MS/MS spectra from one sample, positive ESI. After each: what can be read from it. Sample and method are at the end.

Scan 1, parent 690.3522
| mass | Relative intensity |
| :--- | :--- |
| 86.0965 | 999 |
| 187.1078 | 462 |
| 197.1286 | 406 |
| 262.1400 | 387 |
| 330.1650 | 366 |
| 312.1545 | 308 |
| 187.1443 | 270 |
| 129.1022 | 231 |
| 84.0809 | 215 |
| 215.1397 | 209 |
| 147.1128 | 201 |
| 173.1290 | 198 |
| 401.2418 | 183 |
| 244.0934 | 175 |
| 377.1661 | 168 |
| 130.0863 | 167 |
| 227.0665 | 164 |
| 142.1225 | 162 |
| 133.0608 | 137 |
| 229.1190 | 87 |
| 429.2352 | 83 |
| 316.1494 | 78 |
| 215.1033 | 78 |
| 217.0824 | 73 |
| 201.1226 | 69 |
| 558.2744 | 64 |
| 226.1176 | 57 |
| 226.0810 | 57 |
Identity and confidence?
Small ions: 147.1128 C6H15N2O2+, 142.1225 C8H16NO+, 130.0863 C6H12NO2+, 129.1022 C6H13N2O+, 86.0965 C5H12N+, 84.0809 C5H10N+. Commonly read as 86.0965 (leucine or isoleucine immonium), 84.0809 (lysine or pipecolate immonium), though other structures fit. Elutes at 1.2 min.

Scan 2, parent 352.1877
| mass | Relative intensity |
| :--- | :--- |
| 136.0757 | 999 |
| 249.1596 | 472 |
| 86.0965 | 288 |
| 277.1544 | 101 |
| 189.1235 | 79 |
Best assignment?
Tentatively Tyr-Leu-Gly, CC(C)CC(NC(=O)C(N)Cc1ccc(O)cc1)C(=O)NCC(=O)O or a related isomer (C17H25N3O5, [M+H]+). Elutes at 1.2 min.
Assigned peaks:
277.1544 = C15H21N2O3+
249.1596 = C14H21N2O2+
189.1235 = C8H17N2O3+
136.0757 = C8H10NO+
86.0965 = C5H12N+
Chance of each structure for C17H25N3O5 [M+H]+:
Tyr-Leu-Gly, CC(C)CC(NC(=O)C(N)Cc1ccc(O)cc1)C(=O)NCC(=O)O, p=0.40
Tyr-Ile-Gly, CCC(C)C(NC(=O)C(N)Cc1ccc(O)cc1)C(=O)NCC(=O)O, p=0.11
other, p=0.49

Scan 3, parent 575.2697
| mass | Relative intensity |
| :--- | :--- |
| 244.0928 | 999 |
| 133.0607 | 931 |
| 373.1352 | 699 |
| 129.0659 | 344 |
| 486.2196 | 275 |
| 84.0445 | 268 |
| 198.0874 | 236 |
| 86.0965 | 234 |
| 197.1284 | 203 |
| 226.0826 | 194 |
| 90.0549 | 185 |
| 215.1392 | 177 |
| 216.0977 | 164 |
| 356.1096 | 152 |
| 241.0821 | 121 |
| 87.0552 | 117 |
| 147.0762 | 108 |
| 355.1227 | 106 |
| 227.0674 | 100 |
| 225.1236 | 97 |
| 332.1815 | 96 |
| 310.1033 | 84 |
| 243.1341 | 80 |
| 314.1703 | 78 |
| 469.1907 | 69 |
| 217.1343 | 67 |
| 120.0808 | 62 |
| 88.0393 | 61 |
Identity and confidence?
Best ion formula, uncertain: C23H39N6O11+. This scan alone may not settle the call. Elutes at 1.2 min.
Assigned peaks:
486.2196 = C20H32N5O9+
469.1907 = C15H29N6O11+
373.1352 = C14H21N4O8+
356.1096 = C14H18N3O8+
355.1227 = C13H23O11+
332.1815 = C14H26N3O6+
314.1703 = C14H24N3O5+
310.1033 = C13H16N3O6+
244.0928 = C9H14N3O5+
243.1341 = C11H19N2O4+
241.0821 = C10H13N2O5+
227.0674 = C10H7N6O+
226.0826 = C9H12N3O4+
225.1236 = C11H17N2O3+
217.1343 = C13H17N2O+
216.0977 = C8H14N3O4+
215.1392 = C10H19N2O3+
198.0874 = C8H12N3O3+
197.1284 = C10H17N2O2+
147.0762 = C5H11N2O3+
133.0607 = C4H9N2O3+
129.0659 = C5H9N2O2+
120.0808 = C8H10N+
90.0549 = C3H8NO2+
88.0393 = C3H6NO2+
87.0552 = C3H7N2O+
86.0965 = C5H12N+
84.0445 = C4H6NO+

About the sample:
Acquired on: Q Exactive
Sample metadata: run type: medium control; medium: LB
Study: Pseud Bac timecourse
Repository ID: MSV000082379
